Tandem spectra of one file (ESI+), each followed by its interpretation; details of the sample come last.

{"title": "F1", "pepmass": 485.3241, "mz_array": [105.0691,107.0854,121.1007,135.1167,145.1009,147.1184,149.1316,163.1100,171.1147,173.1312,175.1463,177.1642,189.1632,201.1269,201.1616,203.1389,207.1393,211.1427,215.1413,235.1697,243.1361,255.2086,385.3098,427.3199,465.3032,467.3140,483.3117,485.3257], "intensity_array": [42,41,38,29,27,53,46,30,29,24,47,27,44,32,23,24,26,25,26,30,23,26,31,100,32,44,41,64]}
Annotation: Ion formula probably C30H45O5+. Eluted at 6.0 min.

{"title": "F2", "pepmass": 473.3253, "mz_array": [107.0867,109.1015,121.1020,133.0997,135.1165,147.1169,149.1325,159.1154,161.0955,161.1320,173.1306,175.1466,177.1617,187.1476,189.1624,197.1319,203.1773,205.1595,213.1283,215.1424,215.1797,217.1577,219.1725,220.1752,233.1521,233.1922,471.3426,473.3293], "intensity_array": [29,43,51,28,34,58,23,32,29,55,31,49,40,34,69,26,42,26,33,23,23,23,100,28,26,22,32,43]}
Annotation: Ion formula probably C29H45O5+. Eluted at 6.1 min.

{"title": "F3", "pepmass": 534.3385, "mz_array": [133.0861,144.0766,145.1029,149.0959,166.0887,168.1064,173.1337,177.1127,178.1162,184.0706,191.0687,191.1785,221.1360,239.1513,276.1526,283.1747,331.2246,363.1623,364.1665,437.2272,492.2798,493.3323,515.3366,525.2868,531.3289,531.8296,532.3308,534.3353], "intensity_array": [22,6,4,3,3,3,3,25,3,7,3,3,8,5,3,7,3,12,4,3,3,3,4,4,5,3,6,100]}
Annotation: Small ions: 144.0766 C5H10N3O2+. No formula scored well. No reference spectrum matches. Eluted at 6.3 min.

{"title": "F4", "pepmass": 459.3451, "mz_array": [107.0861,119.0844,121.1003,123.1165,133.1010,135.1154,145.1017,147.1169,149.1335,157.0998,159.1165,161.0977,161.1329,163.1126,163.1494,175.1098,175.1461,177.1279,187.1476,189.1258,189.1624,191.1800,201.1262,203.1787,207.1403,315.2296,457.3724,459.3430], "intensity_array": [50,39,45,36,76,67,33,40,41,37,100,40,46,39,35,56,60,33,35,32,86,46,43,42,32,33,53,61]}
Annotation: Small ions: 161.1329 C12H17+, 159.1165 C12H15+, 147.1169 C11H15+, 123.1165 C9H15+, 107.0861 C8H11+. No formula scored well. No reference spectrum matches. Eluted at 6.1 min.

{"title": "F5", "pepmass": 311.2217, "mz_array": [97.0686,104.0495,105.0734,121.0634,125.0938,133.1026,135.0816,137.0570,139.1190,163.1119,164.1264,165.1244,169.1121,171.0368,189.1289,193.1236,195.1177,201.0721,203.1511,212.1174,217.1171,251.0852,265.0548,275.1999,281.1710,293.2116,294.2127,309.1733], "intensity_array": [9,21,15,8,5,8,11,5,7,5,9,8,5,5,5,6,5,5,5,5,5,6,5,9,6,100,19,6], "ann": ["","","","","","","","","","C11H15O+","","","","","","","C15H15+","","","","","","","C18H27O2+","","C18H29O3+","",""]}
Annotation: Likely formula C18H30O4 ([M+H]+, ion C18H31O4+). Estimated probability 0.81. Eluted at 5.8 min.

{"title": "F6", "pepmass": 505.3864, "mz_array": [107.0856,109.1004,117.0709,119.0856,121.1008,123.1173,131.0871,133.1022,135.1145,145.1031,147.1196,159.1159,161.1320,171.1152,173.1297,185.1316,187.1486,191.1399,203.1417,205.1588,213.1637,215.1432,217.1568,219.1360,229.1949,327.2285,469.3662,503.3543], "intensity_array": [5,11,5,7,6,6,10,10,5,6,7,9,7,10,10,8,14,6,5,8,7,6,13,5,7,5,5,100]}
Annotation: Ion formula probably C31H53O5+. Much of the strong signal is not assigned to this ion. Eluted at 6.1 min.

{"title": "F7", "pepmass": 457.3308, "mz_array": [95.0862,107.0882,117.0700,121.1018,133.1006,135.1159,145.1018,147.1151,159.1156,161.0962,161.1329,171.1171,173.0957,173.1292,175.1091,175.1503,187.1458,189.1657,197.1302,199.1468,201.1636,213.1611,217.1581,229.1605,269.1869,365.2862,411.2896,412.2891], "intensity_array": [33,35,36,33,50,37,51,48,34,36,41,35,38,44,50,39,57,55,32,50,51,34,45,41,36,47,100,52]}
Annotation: The ion is C29H45O4+. Eluted at 5.7 min.

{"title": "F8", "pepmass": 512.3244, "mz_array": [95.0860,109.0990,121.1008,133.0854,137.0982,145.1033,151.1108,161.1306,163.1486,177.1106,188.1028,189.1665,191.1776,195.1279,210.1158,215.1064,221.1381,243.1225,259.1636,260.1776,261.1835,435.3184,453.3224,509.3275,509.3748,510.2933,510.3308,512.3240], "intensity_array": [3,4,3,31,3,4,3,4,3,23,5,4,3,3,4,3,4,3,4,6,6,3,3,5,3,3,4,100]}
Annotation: Small ions: 163.1486 C12H19+, 95.0860 C7H11+. No formula scored well. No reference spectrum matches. Eluted at 6.3 min.

{"title": "F9", "pepmass": 475.3400, "mz_array": [107.0845,109.1028,121.1018,123.1168,133.0999,135.1171,137.1365,143.0838,145.1003,147.1171,149.1308,157.1038,159.1160,161.1321,175.1088,175.1482,187.1458,189.1654,191.1795,197.1313,201.1626,203.1429,203.1785,207.1712,239.1407,411.3233,473.3214,475.3404], "intensity_array": [10,11,8,13,22,7,8,7,16,13,9,8,13,15,8,14,13,13,7,9,8,7,10,10,7,7,11,100], "ann": ["C8H11+","","","C9H15+","","","","","","C11H15+","","","C12H15+","C12H17+","","C13H19+","","","C14H23+","C15H17+","C15H21+","C14H19O+","C15H23+","","","C28H43O2+","","precursor"]}
Annotation: The ion is C29H47O5+. Estimated probability 0.91. Eluted at 6.1 min.

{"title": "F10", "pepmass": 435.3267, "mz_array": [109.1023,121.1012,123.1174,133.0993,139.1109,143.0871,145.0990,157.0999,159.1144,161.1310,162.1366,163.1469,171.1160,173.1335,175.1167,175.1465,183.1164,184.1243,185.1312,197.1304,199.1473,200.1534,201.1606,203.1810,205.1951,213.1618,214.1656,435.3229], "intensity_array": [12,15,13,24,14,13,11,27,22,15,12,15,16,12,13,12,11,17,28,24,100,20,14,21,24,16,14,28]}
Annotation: Ion formula probably C30H43O2+. Eluted at 5.9 min.

{"title": "F11", "pepmass": 471.3103, "mz_array": [95.0854,107.0868,109.1012,119.0854,121.1007,123.1180,133.1017,135.0452,135.1174,137.1310,145.1002,147.1164,149.1339,159.0805,159.1166,161.1318,173.1328,175.1465,187.1482,189.1636,191.1780,201.1268,201.1631,203.1437,215.1425,217.1582,233.1541,437.3413], "intensity_array": [47,40,43,53,41,29,58,41,56,37,34,45,35,43,50,57,51,46,50,100,30,46,51,29,28,28,33,62], "ann": ["C7H11+","","C8H13+","C9H11+","","","","","","","","C11H15+","","C11H11O+","C12H15+","C12H17+","C13H17+","","C14H19+","C14H21+","","C14H17O+","C15H21+","C14H19O+","C15H19O+","C15H21O+","C15H21O2+",""]}
Annotation: Likely formula C29H42O5 ([M+H]+, ion C29H43O5+). Estimated probability 0.77. Eluted at 5.7 min.

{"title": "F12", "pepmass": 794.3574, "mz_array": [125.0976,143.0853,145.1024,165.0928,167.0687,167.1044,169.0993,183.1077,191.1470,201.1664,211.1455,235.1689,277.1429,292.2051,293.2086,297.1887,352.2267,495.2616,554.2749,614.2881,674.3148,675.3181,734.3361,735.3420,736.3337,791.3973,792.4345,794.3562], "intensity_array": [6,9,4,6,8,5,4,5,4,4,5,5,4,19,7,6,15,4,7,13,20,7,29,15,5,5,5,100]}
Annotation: Losses from the precursor: C2H4O2 to 734.3361. Small ions: 143.0853 C11H11+. No formula scored well. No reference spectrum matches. Eluted at 5.7 min.

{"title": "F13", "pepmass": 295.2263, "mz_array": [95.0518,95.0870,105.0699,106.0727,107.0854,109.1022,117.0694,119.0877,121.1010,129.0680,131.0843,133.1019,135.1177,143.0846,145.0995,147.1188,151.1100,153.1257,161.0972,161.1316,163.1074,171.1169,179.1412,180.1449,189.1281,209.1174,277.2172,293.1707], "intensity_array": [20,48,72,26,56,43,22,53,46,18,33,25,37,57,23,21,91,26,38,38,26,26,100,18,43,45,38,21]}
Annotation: The ion is C18H31O3+. A better scan would help confirm this. Eluted at 6.2 min.

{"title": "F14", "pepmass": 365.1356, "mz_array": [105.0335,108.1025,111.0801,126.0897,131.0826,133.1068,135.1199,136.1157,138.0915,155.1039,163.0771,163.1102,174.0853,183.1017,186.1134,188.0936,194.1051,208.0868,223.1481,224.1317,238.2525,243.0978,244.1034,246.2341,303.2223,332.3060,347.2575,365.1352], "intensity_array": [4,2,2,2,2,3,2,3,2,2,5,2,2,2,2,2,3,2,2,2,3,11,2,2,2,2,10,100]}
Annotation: Ion formula probably C20H22NaO5+. Eluted at 6.2 min.

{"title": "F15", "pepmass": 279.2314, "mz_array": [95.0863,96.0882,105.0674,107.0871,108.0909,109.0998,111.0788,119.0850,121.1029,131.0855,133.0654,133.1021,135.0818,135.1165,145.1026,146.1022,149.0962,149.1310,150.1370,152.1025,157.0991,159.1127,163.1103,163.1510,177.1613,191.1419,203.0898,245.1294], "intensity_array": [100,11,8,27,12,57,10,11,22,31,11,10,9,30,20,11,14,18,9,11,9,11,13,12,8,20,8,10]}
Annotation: The ion is C18H31O2+. A better scan would help confirm this. Eluted at 6.1 min.

{"title": "F16", "pepmass": 457.3650, "mz_array": [95.0856,107.0837,109.1014,121.1018,123.1179,133.1013,135.1162,143.0842,145.1008,149.1323,161.0951,161.1327,163.1137,175.1121,175.1484,177.1627,185.1315,187.1490,189.1634,191.1776,203.1775,217.1595,233.1529,235.1679,303.2314,439.3553,455.3167,457.3674], "intensity_array": [11,9,10,16,7,12,15,7,10,11,7,14,8,9,10,15,9,14,15,8,19,8,10,11,8,17,9,100], "ann": ["C7H11+","","C8H13+","","","","","","","C11H17+","C11H13O+","C12H17+","","C12H15O+","C13H19+","C13H21+","C14H17+","","C14H21+","","","C15H21O+","C15H21O2+","C15H23O2+","C20H31O2+","C30H47O2+","","precursor"]}
Annotation: Ion formula probably C30H49O3+. Estimated probability 0.87. Eluted at 6.3 min.

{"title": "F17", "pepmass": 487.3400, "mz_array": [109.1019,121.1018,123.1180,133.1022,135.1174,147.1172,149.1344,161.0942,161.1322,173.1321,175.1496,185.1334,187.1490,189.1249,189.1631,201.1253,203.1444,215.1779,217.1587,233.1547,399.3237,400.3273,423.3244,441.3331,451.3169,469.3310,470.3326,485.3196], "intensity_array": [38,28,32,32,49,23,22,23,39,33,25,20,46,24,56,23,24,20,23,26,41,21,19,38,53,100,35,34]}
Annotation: Likely formula C30H46O5 ([M+H]+, ion C30H47O5+). Eluted at 5.7 min.

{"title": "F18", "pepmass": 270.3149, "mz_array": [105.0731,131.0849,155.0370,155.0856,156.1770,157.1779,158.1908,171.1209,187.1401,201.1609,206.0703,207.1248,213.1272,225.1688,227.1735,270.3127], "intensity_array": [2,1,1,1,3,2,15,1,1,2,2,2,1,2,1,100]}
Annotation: Small ions: 158.1908 C10H24N+. Tentative formulas, best first: C18H40N+ (23% of fragment height). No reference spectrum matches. Eluted at 5.8 min.

{"title": "F19", "pepmass": 467.3145, "mz_array": [95.0868,107.0865,109.1020,119.0854,121.1003,133.0982,135.1163,145.1015,147.1158,149.0594,149.0967,149.1332,161.1310,173.0972,173.1325,175.1118,175.1477,177.1635,187.1492,189.0905,189.1615,199.1121,203.1056,203.1797,221.1886,229.1243,231.1024,467.3157], "intensity_array": [26,13,23,13,14,21,22,16,36,100,21,15,17,14,18,25,14,13,12,39,15,13,21,58,62,19,13,42], "ann": ["","","C8H13+","C9H11+","","","","","C11H15+","C9H9O2+","C10H13O+","C11H17+","","","C13H17+","C12H15O+","C13H19+","C13H21+","","C12H13O2+","","C14H15O+","C13H15O2+","C15H23+","C15H25O+","","C14H15O3+","precursor"]}
Annotation: Ion formula probably C30H43O4+. A better scan would help confirm this. Estimated probability 0.83. Eluted at 6.1 min.

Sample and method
Species: Atta texana
Acquired on: maXis
Extract: dichloromethane-methanol (2:1)
Method: C18 reversed phase LC, maXis Q-TOF, ESI positive
Material: fungus garden
Setting: fungus garden layer D
Project: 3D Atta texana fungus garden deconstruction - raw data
Tags: Atta texana, Fungus-growing Atta texana
